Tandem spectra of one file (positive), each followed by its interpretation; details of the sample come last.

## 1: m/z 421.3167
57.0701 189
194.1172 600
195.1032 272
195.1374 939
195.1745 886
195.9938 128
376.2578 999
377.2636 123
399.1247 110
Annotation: Neutral losses: C2H7N to 376.2578. Ranked ion formulas (unconfirmed): C23H41N4O3+ (score 0.67, explains 73%). If right, neutral C23H40N4O3, [M+H]+. If C23H41N4O3+: assigned ions: 376.2578 C21H34N3O3+, 195.1745 C13H23O+, 195.1374 C12H19O2+, 194.1172 C11H16NO2+, 57.0701 C4H9+. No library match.

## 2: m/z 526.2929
62.0602 699 C2H8NO+
67.0543 982 C5H7+
68.9990 446
79.0541 914 C6H7+
81.0697 397 C6H9+
91.0542 999 C7H7+
93.0698 529 C7H9+
95.0853 293 C7H11+
98.9840 479 H4O4P+
105.0700 483 C8H9+
117.0695 289 C9H9+
119.0852 349 C9H11+
195.1375 320 C12H19O2+
195.1740 268 C13H23O+
Annotation: Tentatively the lipid LPE 22:6 (C27H44NO7P, [M+H]+). Confidence 0.60.

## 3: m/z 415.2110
88.0757 47
91.0541 140 C7H7+
119.0855 999 C9H11+
194.1179 85
195.1035 64
195.1185 72
195.1379 190 C12H19O2+
195.1744 507 C13H23O+
Annotation: Ion formula probably C24H31O6+. Confidence 0.82.
Candidates, with the chance of each: Schizandrin, COc1cc2c(c(OC)c1OC)-c1c(cc(OC)c(OC)c1OC)CC(C)(O)C(C)C2 as [M+H-H2O]+, p=30%; CCc1ccc(C2OC3COC(c4ccc(CC)cc4)OC3C(C(O)CO)O2)cc1 as [M+H]+, p=6%; Dimethyldibenzylidene sorbitol, Cc1ccc(C2OC3COC(c4ccc(C)c(C)c4)OC3C(C(O)CO)O2)cc1C as [M+H]+, p=6%; something else, p=58%
